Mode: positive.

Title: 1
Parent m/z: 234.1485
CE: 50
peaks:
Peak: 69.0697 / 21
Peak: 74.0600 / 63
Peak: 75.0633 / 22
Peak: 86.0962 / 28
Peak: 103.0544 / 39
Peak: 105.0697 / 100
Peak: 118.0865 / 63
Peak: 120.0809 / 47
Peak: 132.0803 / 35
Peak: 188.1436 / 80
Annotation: Tentative composition C14H20NO2+. This spectrum alone may not be enough to confirm it. Observed at 5.8 min.
Peak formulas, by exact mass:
- 69.0697: C5H9+
- 74.0600: C3H8NO+
- 86.0962: C5H12N+
- 103.0544: C8H7+
- 105.0697: C8H9+
- 118.0865: C5H12NO2+
- 120.0809: C8H10N+
- 132.0803: C9H10N+
- 188.1436: C13H18N+ (CH2O2 lost)

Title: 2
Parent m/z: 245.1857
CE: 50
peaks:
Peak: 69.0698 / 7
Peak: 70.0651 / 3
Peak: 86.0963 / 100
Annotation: Tentatively H-Leu-Ile-OH, CCC(C)C(NC(=O)C(N)CC(C)C)C(=O)O or a related isomer (C12H24N2O3, [M+H]+). Observed at 5.8 min.
Peak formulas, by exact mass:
- 69.0698: C5H9+
- 86.0963: C5H12N+

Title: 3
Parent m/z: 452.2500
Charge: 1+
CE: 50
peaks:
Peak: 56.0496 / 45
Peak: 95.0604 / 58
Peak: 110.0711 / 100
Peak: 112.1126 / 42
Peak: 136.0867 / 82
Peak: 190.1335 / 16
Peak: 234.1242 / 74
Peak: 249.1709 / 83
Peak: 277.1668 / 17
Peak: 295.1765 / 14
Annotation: Tentative composition C21H34N5O6+. A better scan would help confirm this. Observed at 5.8 min.
Peak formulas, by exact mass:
- 56.0496: C3H6N+
- 95.0604: C5H7N2+
- 110.0711: C5H8N3+
- 112.1126: C7H14N+
- 136.0867: C7H10N3+
- 190.1335: C11H16N3+
- 234.1242: C12H16N3O2+
- 249.1709: C13H21N4O+
- 277.1668: C16H23NO3+•
- 295.1765: C14H23N4O3+

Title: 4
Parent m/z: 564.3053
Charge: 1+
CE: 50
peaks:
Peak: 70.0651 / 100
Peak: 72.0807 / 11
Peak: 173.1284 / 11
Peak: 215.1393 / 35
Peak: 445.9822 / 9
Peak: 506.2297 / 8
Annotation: By mass alone: 173.1284 C8H17N2O2+, 72.0807 C4H10N+, 70.0651 C4H8N+. Commonly read as 70.0651 (proline immonium), though other structures fit. No formula scored well. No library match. Observed at 5.8 min.

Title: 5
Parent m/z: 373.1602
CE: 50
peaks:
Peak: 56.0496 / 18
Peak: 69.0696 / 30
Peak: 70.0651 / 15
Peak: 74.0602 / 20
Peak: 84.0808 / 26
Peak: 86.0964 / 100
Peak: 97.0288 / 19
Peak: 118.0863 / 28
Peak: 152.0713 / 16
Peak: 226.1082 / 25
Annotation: Tentative composition C14H27N3NaO5S+. The selected precursor is its M+1 isotope peak. Observed at 5.8 min.

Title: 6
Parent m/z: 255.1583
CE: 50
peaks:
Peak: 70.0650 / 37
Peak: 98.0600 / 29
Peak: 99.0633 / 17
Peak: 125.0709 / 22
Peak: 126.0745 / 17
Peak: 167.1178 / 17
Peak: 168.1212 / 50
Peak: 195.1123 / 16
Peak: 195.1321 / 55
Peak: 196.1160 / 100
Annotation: By mass alone: 70.0650 C4H8N+. Commonly read as 70.0650 (proline immonium), though other structures fit. No formula scored well. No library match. The spectrum may be mixed. Observed at 5.8 min.

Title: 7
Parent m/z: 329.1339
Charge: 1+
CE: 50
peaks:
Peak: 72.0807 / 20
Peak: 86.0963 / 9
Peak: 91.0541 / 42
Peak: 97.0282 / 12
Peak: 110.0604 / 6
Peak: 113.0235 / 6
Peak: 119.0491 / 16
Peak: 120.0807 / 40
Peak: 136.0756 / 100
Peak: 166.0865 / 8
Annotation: Ranked ion formulas (unconfirmed): C14H21N2O7+ (score 0.80, explains 91%). If right, neutral C14H20N2O7, [M+H]+. Assuming C14H21N2O7+: assigned ions: 166.0865 C9H12NO2+, 136.0756 C8H10NO+, 120.0807 C8H10N+, 119.0491 C8H7O+, 113.0235 C5H5O3+, 110.0604 C6H8NO+, 97.0282 C5H5O2+, 91.0541 C7H7+, 86.0963 C5H12N+, 72.0807 C4H10N+. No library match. The spectrum may be mixed. Observed at 5.8 min.

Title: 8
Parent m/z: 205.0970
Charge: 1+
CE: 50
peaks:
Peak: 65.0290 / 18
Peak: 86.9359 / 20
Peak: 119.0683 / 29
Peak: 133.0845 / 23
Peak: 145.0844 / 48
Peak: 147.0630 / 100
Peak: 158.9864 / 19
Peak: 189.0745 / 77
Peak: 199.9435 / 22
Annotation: Tentative composition C11H13N2O2+. Much of the strong signal is not assigned to this ion. Observed at 5.8 min.

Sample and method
Organism or sample type: Escherichia coli
Mass spectrometer: Thermo Orbitrap Exploris 240
Strain: clinical isolate
Time: 0 h
Material: culture supernatant
Dose: 4x MIC
Dataset: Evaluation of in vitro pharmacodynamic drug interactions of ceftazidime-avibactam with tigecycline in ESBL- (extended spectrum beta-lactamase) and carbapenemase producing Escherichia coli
